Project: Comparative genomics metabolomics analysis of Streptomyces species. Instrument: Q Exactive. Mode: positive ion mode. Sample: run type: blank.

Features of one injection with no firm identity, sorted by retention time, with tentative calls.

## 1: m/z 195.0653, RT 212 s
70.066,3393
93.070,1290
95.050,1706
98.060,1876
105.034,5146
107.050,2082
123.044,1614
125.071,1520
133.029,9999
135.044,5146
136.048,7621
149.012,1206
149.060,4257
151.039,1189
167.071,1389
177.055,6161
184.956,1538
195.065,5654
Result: Losses from the precursor: H2O to 177.055, CO to 167.071, CH2O2 to 149.060, C2H4O2 to 135.044. Small ions: 125.071 C6H9N2O+, 123.044 C7H7O2+, 107.050 C7H7O+, 95.050 C6H7O+, 93.070 C7H9+.

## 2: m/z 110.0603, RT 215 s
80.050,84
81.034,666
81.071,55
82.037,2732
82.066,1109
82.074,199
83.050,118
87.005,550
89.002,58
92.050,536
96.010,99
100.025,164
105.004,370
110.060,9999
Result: C6H8NO+; most likely C6H7NO as [M+H]+. No structure assigned.

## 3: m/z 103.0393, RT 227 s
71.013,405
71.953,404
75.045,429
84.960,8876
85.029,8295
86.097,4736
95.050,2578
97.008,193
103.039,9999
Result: Losses from the precursor: H2O to 85.029. Small ions: 85.029 C4H5O2+.

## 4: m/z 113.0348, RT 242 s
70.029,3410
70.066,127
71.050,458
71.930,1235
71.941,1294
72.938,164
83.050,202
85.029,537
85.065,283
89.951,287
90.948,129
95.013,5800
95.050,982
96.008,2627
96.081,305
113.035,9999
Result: Composition C4H5N2O2+; not identified further.

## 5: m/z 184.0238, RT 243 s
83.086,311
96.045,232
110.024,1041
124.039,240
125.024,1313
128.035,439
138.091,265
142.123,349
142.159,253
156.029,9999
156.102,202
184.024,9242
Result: C7H6NO5+; most likely C7H5NO5 as [M+H]+. No structure assigned.
Annotated peaks: 184.024 precursor; 156.029 C6H6NO4+; 128.035 C5H6NO3+; 125.024 C6H5O3+; 110.024 C5H4NO2+
Structure candidates for C7H5NO5 [M+H]+, most likely first: Chelidamic acid, O=C(O)c1cc(=O)cc(C(=O)O)[nH]1: 0.12; 6-formyloxy-4-oxo-1H-pyridine-2-carboxylic acid, O=COc1cc(=O)cc(C(=O)O)[nH]1: 0.04; Enaminomycin A, NC1=C(C(=O)O)C(=O)C2OC2C1=O: 0.04; other: 0.80

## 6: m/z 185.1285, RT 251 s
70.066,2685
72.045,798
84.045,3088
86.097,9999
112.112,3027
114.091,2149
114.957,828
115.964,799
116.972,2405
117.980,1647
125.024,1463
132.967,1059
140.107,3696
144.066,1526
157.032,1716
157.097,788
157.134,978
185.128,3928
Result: C9H17N2O2+; most likely C9H16N2O2 as [M+H]+. No structure assigned.
Annotated peaks: 185.128 precursor; 157.134 C8H17N2O+; 157.097 C7H13N2O2+; 140.107 C8H14NO+; 114.091 C6H12NO+; 112.112 C7H14N+; 86.097 C5H12N+; 84.045 C4H6NO+; 72.045 C3H6NO+; 70.066 C4H8N+

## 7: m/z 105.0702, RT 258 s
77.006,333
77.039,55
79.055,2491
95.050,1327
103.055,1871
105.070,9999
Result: Composition C8H9+; not identified further.

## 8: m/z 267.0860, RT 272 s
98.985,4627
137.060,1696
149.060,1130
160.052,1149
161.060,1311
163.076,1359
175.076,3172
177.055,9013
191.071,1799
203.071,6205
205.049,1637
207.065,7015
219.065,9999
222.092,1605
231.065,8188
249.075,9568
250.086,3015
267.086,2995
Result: C13H15O6+; most likely C13H14O6 as [M+H]+. No structure assigned.
Annotated peaks: 267.086 precursor; 249.075 C13H13O5+; 231.065 C13H11O4+; 219.065 C12H11O4+; 207.065 C11H11O4+; 205.049 C11H9O4+; 203.071 C12H11O3+; 191.071 C11H11O3+; 177.055 C10H9O3+; 175.076 C11H11O2+; 163.076 C10H11O2+; 161.060 C10H9O2+; 160.052 C10H8O2+•; 149.060 C9H9O2+; 137.060 C8H9O2+

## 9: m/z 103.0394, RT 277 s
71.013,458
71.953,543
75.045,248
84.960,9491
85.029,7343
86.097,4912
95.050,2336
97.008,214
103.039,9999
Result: Losses from the precursor: H2O to 85.029. Small ions: 85.029 C4H5O2+.

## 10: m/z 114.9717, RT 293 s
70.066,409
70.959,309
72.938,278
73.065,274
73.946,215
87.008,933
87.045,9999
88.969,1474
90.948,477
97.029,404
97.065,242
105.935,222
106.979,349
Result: Likely inorganic or metal-containing ion.

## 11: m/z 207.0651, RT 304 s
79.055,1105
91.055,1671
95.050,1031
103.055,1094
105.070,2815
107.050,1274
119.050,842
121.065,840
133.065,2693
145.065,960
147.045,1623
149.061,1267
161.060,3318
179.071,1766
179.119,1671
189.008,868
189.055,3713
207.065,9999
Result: Tentative composition C11H11O4+. The call may need more than this one scan.
Annotated peaks: 207.065 precursor; 189.055 C11H9O3+; 179.071 C10H11O3+; 161.060 C10H9O2+; 149.061 C9H9O2+; 147.045 C9H7O2+; 145.065 C10H9O+; 133.065 C9H9O+; 121.065 C8H9O+; 119.050 C8H7O+; 107.050 C7H7O+; 105.070 C8H9+; 103.055 C8H7+; 95.050 C6H7O+; 91.055 C7H7+; 79.055 C6H7+

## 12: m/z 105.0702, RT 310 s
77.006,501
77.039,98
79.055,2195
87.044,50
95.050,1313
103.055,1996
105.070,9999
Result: Composition C8H9+; not identified further.

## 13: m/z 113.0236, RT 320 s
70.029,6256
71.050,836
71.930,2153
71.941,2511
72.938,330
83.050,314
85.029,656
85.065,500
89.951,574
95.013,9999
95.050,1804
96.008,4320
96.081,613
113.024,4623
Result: Likely 2-Furoic acid, O=C(O)c1ccco1 or a close isomer (C5H4O3, [M+H]+).

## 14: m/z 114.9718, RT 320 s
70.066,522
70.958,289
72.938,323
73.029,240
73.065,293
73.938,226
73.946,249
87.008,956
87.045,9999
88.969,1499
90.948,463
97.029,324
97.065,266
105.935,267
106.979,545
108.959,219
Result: Likely inorganic or metal-containing ion.

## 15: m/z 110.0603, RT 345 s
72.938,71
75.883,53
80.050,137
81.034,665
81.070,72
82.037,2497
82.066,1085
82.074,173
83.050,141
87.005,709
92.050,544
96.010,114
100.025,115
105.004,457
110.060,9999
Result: C6H8NO+; most likely C6H7NO as [M+H]+. No structure assigned.
